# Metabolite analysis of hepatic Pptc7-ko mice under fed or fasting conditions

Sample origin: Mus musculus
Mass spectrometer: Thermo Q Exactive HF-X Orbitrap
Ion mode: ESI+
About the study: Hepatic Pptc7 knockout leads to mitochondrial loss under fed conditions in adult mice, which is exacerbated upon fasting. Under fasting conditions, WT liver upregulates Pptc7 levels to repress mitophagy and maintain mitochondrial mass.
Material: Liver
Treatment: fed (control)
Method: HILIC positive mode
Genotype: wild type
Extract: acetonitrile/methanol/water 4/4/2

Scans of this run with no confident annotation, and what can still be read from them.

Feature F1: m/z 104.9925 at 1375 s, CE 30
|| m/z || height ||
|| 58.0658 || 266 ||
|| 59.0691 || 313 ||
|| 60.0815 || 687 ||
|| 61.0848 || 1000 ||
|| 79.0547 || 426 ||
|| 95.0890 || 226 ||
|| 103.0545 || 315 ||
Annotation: No formula scored well. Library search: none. The spectrum may be mixed.

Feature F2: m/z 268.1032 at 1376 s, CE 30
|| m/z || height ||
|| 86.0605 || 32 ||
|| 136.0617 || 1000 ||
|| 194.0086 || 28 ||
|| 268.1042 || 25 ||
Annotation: Tentatively Adenosine, Nc1ncnc2c1ncn2C1OC(CO)C(O)C1O (C10H13N5O4, [M+H]+). Likely class: Purine nucleosides.
Structure candidates for C10H13N5O4 [M+H]+, most likely first: Adenosine, Nc1ncnc2c1ncn2C1OC(CO)C(O)C1O: 0.64 | none of these: 0.36
Fragment ions: 136.0617: C5H6N5+ (C5H8O4 lost) | 268.1042: C10H14N5O4+ (precursor)

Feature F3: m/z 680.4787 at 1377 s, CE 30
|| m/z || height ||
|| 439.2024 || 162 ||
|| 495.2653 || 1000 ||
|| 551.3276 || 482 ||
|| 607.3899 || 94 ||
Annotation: Tentatively Tris(2,4-di-tert-butylphenyl)phosphate, CC(C)(C)c1ccc(OP(=O)(Oc2ccc(C(C)(C)C)cc2C(C)(C)C)Oc2ccc(C(C)(C)C)cc2C(C)(C)C)c(C(C)(C)C)c1 or a related isomer (C42H63O4P, [M+NH4]+). Likely class: Organic phosphoric acids and derivatives.
Structure candidates for C42H63O4P [M+NH4]+, most likely first: Tris(2,4-di-tert-butylphenyl)phosphate, CC(C)(C)c1ccc(OP(=O)(Oc2ccc(C(C)(C)C)cc2C(C)(C)C)Oc2ccc(C(C)(C)C)cc2C(C)(C)C)c(C(C)(C)C)c1: 0.32 | none of these: 0.68
Fragment ions: 495.2653: C30H40O4P+ (C12H27N lost) | 551.3276: C34H48O4P+ (C8H19N lost)

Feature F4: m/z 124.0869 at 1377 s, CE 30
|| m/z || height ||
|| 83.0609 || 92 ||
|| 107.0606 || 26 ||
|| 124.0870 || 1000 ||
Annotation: Composition C6H10N3+; not identified further. A better scan would help confirm this. The spectrum may be mixed.
Fragment ions: 83.0609: C4H7N2+ (C2H3N lost) | 107.0606: C6H7N2+ (NH3 lost) | 124.0870: C6H10N3+ (precursor)

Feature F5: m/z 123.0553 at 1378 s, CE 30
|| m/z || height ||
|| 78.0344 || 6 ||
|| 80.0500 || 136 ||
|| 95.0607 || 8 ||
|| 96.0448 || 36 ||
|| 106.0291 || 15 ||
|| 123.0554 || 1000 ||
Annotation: [M+H]+ of C6H6N2O, probably Nicotinamide, NC(=O)c1cccnc1. Likely class: Pyridines and derivatives.
Structure candidates for C6H6N2O [M+H]+, most likely first: Nicotinamide, NC(=O)c1cccnc1: 0.73 | none of these: 0.27
Fragment ions: 78.0344: C5H4N+ (CH3NO lost) | 80.0500: C5H6N+ (HNCO lost) | 95.0607: C5H7N2+ (CO lost) | 96.0448: C5H6NO+ (HCN lost) | 106.0291: C6H4NO+ (NH3 lost) | 123.0554: C6H7N2O+ (precursor)

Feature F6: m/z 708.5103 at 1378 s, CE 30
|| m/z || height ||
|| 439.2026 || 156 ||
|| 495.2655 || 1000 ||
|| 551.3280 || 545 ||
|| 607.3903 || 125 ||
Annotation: Formula candidates: C44H71NO4P+ 0.31. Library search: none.

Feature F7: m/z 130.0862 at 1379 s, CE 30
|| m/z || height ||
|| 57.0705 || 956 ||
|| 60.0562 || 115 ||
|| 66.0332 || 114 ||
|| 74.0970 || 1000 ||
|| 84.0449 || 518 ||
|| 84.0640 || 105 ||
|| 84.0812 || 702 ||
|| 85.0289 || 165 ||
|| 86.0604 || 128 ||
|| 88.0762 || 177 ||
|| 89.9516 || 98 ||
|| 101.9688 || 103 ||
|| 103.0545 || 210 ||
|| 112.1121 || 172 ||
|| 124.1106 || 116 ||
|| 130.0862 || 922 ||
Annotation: Ion C6H12NO2+, likely [M+H]+ of C6H11NO2; structure open. The spectrum may be mixed.
Structure candidates for C6H11NO2 [M+H]+, most likely first: Pipecolic acid, O=C(O)C1CCCCN1: 0.20 | cycloleucine, NC1(C(=O)O)CCCC1: 0.04 | 2-imino-3-methylpentanoic acid, CCC(C)C(=N)C(=O)O: 0.04 | N-(2-methylpropyl)-2-oxoacetamide, CC(C)CNC(=O)C=O: 0.03 | none of these: 0.69
Fragment ions: 57.0705: C4H9+ (C2H3NO2 lost) | 66.0332: C4H4N+ (C2H8O2 lost) | 74.0970: C4H12N+ (C2O2 lost) | 84.0449: C4H6NO+ (C2H6O lost) | 84.0812: C5H10N+ (CH2O2 lost) | 85.0289: C4H5O2+ (C2H7N lost) | 86.0604: C4H8NO+ (C2H4O lost) | 88.0762: C4H10NO+ (C2H2O lost) | 130.0862: C6H12NO2+ (precursor)

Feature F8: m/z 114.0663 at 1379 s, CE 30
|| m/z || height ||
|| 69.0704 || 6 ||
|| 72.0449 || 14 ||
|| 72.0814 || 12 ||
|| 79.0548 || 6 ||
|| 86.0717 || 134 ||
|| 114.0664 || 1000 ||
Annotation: Ion C4H8N3O+, likely [M+H]+ of C4H7N3O; structure open.
Structure candidates for C4H7N3O [M+H]+, most likely first: Creatinine, Cn1cc(O)nc1N: 0.16 | none of these: 0.84
Fragment ions: 72.0449: C3H6NO+ (CH2N2 lost) | 86.0717: C3H8N3+ (CO lost) | 114.0664: C4H8N3O+ (precursor)

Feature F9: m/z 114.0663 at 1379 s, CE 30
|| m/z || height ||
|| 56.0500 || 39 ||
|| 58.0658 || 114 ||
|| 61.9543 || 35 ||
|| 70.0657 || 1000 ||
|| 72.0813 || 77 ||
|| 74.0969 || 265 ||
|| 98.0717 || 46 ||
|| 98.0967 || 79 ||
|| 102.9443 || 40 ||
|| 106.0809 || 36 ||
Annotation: Tentative composition C4H8N3O+. A better scan would help confirm this.

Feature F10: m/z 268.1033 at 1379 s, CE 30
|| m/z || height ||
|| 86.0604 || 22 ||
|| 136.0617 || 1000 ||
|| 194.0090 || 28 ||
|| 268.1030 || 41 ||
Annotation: Tentatively Adenosine, Nc1ncnc2c1ncn2C1OC(CO)C(O)C1O (C10H13N5O4, [M+H]+). Likely class: Purine nucleosides.
Structure candidates for C10H13N5O4 [M+H]+, most likely first: Adenosine, Nc1ncnc2c1ncn2C1OC(CO)C(O)C1O: 0.64 | none of these: 0.36
Fragment ions: 136.0617: C5H6N5+ (C5H8O4 lost) | 268.1030: C10H14N5O4+ (precursor)

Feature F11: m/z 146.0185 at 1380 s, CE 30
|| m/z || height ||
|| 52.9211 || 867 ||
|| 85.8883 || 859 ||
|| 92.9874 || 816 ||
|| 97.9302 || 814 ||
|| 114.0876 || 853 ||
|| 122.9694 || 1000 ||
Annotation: Reads as inorganic or metal-containing ion.

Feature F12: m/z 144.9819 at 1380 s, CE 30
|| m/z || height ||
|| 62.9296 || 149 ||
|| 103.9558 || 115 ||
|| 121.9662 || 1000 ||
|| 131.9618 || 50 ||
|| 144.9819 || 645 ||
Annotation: Reads as inorganic or metal-containing ion.

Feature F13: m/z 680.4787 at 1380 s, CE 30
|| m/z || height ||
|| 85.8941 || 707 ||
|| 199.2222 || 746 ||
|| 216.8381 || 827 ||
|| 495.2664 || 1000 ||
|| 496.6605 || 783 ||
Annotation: Composition C42H67NO4P+; not identified further. This ion alone may not settle the call. Much of the strong signal is not assigned to this ion.

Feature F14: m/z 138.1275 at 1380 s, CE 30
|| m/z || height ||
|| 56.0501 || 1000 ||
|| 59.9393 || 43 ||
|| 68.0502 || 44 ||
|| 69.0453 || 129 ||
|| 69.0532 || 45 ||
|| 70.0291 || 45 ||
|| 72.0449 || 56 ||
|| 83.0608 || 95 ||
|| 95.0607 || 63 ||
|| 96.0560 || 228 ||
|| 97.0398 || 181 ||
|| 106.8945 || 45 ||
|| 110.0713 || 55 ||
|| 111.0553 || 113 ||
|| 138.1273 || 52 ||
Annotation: Tentative composition C9H16N+. The spectrum may be mixed.
Fragment ions: 56.0501: C3H6N+ (C6H10 lost) | 68.0502: C4H6N+ (C5H10 lost) | 138.1273: C9H16N+ (precursor)

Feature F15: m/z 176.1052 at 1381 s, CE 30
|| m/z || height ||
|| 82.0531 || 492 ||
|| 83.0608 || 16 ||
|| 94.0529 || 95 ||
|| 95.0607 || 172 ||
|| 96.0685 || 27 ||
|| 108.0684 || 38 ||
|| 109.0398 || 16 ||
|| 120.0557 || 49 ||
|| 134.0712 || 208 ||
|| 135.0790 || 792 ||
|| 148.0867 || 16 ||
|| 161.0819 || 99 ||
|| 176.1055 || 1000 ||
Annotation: By mass alone: 161.0819 C8H9N4+, 134.0712 C7H8N3+, 120.0557 C6H6N3+. No formula scored well. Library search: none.
